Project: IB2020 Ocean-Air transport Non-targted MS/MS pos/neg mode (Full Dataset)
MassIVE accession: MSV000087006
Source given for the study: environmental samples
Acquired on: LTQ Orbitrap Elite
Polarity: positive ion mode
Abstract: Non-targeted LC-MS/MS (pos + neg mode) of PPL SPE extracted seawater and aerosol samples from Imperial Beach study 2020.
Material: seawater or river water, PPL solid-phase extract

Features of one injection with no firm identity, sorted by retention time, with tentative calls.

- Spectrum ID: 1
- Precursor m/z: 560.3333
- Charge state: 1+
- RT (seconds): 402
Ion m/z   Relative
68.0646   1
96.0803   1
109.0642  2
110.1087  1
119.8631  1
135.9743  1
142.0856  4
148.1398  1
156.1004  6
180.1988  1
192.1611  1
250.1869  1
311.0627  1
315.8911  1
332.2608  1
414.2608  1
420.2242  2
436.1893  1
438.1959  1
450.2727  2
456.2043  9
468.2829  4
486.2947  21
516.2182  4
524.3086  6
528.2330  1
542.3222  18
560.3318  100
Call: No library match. No formula scored well. Fragments with one fitting formula: 156.1004 C8H14NO2+, 142.0856 C7H12NO2+, 109.0642 C7H9O+, 96.0803 C6H10N+.

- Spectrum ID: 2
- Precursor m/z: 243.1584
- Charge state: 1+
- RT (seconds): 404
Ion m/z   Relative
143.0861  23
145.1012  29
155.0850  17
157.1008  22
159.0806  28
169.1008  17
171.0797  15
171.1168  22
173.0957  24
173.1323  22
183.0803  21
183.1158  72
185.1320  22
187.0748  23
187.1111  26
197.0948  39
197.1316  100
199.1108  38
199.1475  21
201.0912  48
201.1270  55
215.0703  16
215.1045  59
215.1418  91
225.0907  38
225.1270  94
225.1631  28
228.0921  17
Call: Composition C13H23O4+; not identified further. Another ion of the same compound would help confirm this.

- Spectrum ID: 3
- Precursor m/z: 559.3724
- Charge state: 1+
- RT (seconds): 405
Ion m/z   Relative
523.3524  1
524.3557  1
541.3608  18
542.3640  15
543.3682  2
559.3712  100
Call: Ion formula probably C32H51N2O6+. Confidence 0.57.
Fragment ions: 541.3608: C32H49N2O5+ loss of H2O; 559.3712: C32H51N2O6+ (precursor)
Candidates for C32H50N2O6 [M+H]+, with the chance of each: 0.12 CC1CC(C)CC(C)C(O)C(C#N)=CC=CCC(C2CCCC2C(=O)N2CCOCC2)OC(=O)CC(O)C(C)C1; 0.04 CC1(C)CC(C(CC(=O)O)NC(=O)CON=C2C=C3CCC4C(CCC5(C)C4CCC5(C)O)C3(C)CC2)CCO1; 0.84 none of these

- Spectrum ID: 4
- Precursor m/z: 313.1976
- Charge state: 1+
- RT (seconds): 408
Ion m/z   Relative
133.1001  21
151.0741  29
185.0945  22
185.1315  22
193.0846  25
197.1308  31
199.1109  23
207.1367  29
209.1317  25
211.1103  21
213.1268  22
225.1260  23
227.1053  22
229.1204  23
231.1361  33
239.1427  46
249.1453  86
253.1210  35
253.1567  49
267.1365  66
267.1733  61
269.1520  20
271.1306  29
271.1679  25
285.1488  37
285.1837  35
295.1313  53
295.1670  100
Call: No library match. No formula scored well. Fragments with one fitting formula: 133.1001 C10H13+.

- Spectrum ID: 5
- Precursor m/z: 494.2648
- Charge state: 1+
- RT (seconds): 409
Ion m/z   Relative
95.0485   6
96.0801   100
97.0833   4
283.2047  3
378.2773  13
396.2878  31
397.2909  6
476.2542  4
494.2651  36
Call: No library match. Candidate ion formulas, none certain: C26H41NO6P+, score 0.86. The first would be C26H40NO6P as [M+H]+. If C26H41NO6P+: fragments: 476.2542 C26H39NO5P+, 396.2878 C26H38NO2+, 96.0801 C6H10N+, 95.0485 C6H7O+. Precursor loses H3PO4 to 396.2878.

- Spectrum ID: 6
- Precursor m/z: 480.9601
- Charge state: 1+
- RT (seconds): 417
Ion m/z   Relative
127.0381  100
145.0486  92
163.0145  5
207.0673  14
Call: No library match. No formula scored well. Fragments with one fitting formula: 145.0486 C6H9O4+, 127.0381 C6H7O3+.

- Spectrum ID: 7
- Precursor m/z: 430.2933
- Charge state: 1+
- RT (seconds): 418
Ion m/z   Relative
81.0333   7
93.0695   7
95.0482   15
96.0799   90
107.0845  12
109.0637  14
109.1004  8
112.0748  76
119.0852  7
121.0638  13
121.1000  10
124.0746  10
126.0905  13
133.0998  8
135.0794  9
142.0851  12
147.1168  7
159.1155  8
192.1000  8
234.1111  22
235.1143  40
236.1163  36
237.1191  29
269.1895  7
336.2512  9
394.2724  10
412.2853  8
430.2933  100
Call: Ion formula probably C26H40NO4+. Confidence 0.82.
Fragment ions: 81.0333: C5H5O+; 93.0695: C7H9+; 95.0482: C6H7O+; 96.0799: C6H10N+; 107.0845: C8H11+; 109.0637: C7H9O+; 109.1004: C8H13+; 112.0748: C6H10NO+; 119.0852: C9H11+; 121.0638: C8H9O+; 121.1000: C9H13+; 124.0746: C7H10NO+; 126.0905: C7H12NO+; 133.0998: C10H13+; 135.0794: C9H11O+; 142.0851: C7H12NO2+; 147.1168: C11H15+; 159.1155: C12H15+; 192.1000: C11H14NO2+; 234.1111: C13H16NO3+; 336.2512: C20H34NO3+ loss of C6H6O; 394.2724: C26H36NO2+ loss of 2 H2O; 430.2933: C26H40NO4+ (precursor)

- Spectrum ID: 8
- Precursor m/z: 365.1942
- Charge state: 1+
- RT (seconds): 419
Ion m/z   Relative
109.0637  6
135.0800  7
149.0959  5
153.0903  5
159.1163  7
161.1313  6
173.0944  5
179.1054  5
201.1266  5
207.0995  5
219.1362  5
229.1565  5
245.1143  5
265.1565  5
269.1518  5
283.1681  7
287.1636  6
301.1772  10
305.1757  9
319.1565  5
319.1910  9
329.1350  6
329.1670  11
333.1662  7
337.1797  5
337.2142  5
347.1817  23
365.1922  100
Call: C20H29O6+; most likely C20H28O6 as [M+H]+. No structure assigned. Confidence 0.84.
Fragment ions: 109.0637: C7H9O+; 135.0800: C9H11O+; 149.0959: C10H13O+; 153.0903: C9H13O2+; 159.1163: C12H15+; 161.1313: C12H17+; 173.0944: C12H13O+; 179.1054: C11H15O2+; 201.1266: C14H17O+; 207.0995: C12H15O3+; 219.1362: C14H19O2+; 229.1565: C16H21O+; 265.1565: C19H21O+; 269.1518: C18H21O2+ loss of C2H8O4; 283.1681: C19H23O2+ loss of CH6O4; 301.1772: C19H25O3+ loss of CH2O2 + H2O; 333.1662: C19H25O5+ loss of CH4O; 347.1817: C20H27O5+ loss of H2O; 365.1922: C20H29O6+ (precursor)
Candidates for C20H28O6 [M+H]+, with the chance of each: 0.19 Amarolide, CC1CC(O)C(=O)C2(C)C1CC1OC(=O)CC3C(C)C(=O)C(O)C2C13C; 0.81 none of these

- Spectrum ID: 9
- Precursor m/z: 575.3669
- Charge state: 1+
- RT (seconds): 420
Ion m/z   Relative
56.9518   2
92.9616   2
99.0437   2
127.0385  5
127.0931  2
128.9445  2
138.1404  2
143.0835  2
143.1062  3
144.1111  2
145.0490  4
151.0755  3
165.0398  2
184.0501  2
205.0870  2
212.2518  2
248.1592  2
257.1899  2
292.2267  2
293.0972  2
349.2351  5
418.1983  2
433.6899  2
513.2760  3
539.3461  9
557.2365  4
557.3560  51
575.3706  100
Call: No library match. No formula scored well. Fragments with one fitting formula: 145.0490 C6H9O4+, 143.1062 C8H15O2+, 127.0385 C6H7O3+.

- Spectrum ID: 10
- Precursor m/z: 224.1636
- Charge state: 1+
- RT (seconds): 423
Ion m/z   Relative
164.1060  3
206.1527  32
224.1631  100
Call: C13H22NO2+; most likely C13H21NO2 as [M+H]+. No structure assigned. Confidence 0.87.
Fragment ions: 164.1060: C10H14NO+ loss of C3H8O; 206.1527: C13H20NO+ loss of H2O; 224.1631: C13H22NO2+ (precursor)

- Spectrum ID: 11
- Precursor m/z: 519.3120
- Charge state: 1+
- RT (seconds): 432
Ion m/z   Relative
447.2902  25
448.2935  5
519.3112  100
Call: Tentatively CCCCCCCOCCOCCOCCOCCOCCOCCOCCOCCC(=O)O (C24H48O10, [M+Na]+). Confidence 0.67.
Fragment ions: 447.2902: C21H44NaO8+ loss of C3H4O2; 519.3112: C24H48NaO10+ (precursor)
Candidates for C24H48O10 [M+Na]+, with the chance of each: 0.67 CCCCCCCOCCOCCOCCOCCOCCOCCOCCOCCC(=O)O; 0.05 CC(O)COC(C)COC(C)COC(C)COC(C)COC(C)COC(C)COCCC(=O)O; 0.28 none of these

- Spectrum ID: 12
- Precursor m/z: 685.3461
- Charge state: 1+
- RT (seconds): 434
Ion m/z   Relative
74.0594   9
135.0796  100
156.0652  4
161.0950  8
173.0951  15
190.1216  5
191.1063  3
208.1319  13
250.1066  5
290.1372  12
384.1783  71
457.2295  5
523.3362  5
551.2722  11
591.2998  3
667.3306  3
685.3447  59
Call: C40H49N2O8+; most likely C40H48N2O8 as [M+H]+. No structure assigned. Class: Benzene and substituted derivatives. Confidence 0.88.
Fragment ions: 74.0594: C3H8NO+; 135.0796: C9H11O+; 161.0950: C11H13O+; 173.0951: C12H13O+; 190.1216: C12H16NO+; 208.1319: C12H18NO2+; 250.1066: C13H16NO4+; 290.1372: C16H20NO4+; 384.1783: C22H26NO5+; 457.2295: C25H33N2O6+; 551.2722: C31H39N2O7+; 685.3447: C40H49N2O8+ (precursor)
Candidates for C40H48N2O8 [M+H]+, with the chance of each: 0.22 CC(C)(c1ccc(O)cc1)c1ccc(OCC(O)CNC(=O)CCC(=O)NCC(O)COc2ccc(C(C)(C)c3ccc(O)cc3)cc2)cc1 (in silico); 0.78 none of these

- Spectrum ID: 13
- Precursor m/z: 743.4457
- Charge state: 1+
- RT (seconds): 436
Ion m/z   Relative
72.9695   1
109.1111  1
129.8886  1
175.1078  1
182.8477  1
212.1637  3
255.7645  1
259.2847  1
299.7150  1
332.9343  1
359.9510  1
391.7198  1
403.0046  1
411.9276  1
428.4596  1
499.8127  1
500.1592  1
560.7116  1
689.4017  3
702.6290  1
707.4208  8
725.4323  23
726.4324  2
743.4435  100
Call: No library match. No formula scored well. Precursor loses H2O to 725.4323, 2 H2O to 707.4208.

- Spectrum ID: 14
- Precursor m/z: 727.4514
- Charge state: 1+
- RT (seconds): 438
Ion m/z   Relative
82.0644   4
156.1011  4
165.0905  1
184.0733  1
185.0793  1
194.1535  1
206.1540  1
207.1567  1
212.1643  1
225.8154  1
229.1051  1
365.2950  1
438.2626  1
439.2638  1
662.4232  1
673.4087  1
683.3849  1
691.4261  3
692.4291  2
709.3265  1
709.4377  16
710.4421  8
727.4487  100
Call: C41H63N2O9+; most likely C41H62N2O9 as [M+H]+. No structure assigned. A better scan would help confirm this. Confidence 0.71.
Fragment ions: 82.0644: C5H8N+; 156.1011: C8H14NO2+; 207.1567: C10H23O4+; 683.3849: C38H55N2O9+ loss of C3H8; 691.4261: C41H59N2O7+ loss of 2 H2O; 709.4377: C41H61N2O8+ loss of H2O; 727.4487: C41H63N2O9+ (precursor)

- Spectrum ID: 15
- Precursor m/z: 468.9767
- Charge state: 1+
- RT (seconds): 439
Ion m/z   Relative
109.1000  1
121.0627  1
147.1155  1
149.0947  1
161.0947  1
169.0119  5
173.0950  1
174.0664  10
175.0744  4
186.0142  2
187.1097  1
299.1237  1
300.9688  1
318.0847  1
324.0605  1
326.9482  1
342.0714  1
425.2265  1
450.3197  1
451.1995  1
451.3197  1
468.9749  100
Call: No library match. No formula scored well. Fragments with one fitting formula: 149.0947 C10H13O+, 147.1155 C11H15+, 109.1000 C8H13+.

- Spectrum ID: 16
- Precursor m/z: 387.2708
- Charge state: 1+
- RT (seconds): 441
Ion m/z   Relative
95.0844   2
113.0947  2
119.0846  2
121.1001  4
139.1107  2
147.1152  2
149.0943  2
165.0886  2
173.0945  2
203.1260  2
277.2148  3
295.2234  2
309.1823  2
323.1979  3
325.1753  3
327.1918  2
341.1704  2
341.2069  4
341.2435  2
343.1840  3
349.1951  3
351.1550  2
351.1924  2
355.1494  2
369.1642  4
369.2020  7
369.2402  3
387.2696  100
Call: Ion formula probably C19H40NaO6+. Another ion of the same compound would help confirm this.

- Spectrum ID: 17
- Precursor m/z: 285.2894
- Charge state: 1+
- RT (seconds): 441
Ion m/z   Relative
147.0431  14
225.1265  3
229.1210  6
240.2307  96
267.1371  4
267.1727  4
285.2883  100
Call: C17H37N2O+; most likely C17H36N2O as [M+H]+. No structure assigned. A better scan would help confirm this. Confidence 0.78.
Fragment ions: 240.2307: C15H30NO+ loss of C2H7N; 285.2883: C17H37N2O+ (precursor)
Candidates for C17H36N2O [M+H]+, with the chance of each: 0.38 N-[3-(Dimethylamino)propyl]dodecanamide, CCCCCCCCCCCC(=O)NCCCN(C)C; 0.07 N-[2-(dimethylamino)ethyl]tridecanamide, CCCCCCCCCCCCC(=O)NCCN(C)C; 0.05 N-[3-(ethylamino)propyl]dodecanamide, CCCCCCCCCCCC(=O)NCCCNCC; 0.50 none of these

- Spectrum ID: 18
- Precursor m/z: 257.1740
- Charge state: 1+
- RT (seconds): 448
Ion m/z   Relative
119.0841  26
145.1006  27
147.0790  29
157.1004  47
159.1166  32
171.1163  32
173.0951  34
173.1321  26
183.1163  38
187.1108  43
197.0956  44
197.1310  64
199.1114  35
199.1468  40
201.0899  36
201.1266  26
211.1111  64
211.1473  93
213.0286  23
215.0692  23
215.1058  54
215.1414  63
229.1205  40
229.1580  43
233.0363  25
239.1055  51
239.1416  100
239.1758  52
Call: Ion formula probably C14H25O4+. The call may need more than this one scan.

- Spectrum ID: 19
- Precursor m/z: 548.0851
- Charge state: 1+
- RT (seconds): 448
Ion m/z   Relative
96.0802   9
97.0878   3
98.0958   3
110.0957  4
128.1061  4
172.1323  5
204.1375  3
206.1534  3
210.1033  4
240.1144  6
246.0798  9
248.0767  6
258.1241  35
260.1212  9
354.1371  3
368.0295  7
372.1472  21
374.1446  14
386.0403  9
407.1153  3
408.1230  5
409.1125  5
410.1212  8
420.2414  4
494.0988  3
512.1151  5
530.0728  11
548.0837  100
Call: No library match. No formula scored well. Precursor loses H2O to 530.0728. Fragments with one fitting formula: 172.1323 C9H18NO2+, 128.1061 C7H14NO+, 110.0957 C7H12N+, 98.0958 C6H12N+, 96.0802 C6H10N+.
